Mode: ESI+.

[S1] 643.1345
151.0367 13
156.1429 13
249.1447 17
263.1643 16
267.1562 12
271.1487 13
283.0658 16
313.1281 12
333.0652 100
333.1271 14
334.0616 35
335.0596 19
337.1131 21
352.0743 14
355.0400 15
417.1692 14
417.7388 19
449.1317 13
492.9730 16
517.1706 15 C23H26N8NaO3S+
532.1182 13
551.4235 18
559.6564 14
563.1245 19
567.9789 13
577.2332 18
635.1124 14
635.4437 14
Call: The ion is C24H28N8NaO8S2+. This scan alone may not settle the call. tR 3.4 min.

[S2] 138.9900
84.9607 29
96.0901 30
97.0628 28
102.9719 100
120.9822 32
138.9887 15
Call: Likely inorganic or metal-containing ion. tR 5.6 min.

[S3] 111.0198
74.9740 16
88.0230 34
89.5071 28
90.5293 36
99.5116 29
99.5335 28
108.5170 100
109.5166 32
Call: Tentative composition C2H8O3P+. This scan alone may not settle the call. Some main peaks are unassigned, so the spectrum may be mixed. tR 6.8 min.

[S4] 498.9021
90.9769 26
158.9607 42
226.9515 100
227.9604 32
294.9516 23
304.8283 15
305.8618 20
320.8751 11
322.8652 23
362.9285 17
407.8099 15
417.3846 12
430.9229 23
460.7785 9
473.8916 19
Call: Likely inorganic or metal-containing ion. This scan alone may not settle the call. tR 10.0 min.

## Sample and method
Instrument: maXis
Method: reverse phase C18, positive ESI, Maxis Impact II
Run type: blank
Data set: Lululemon clothes study
Tags: clothes, beauty
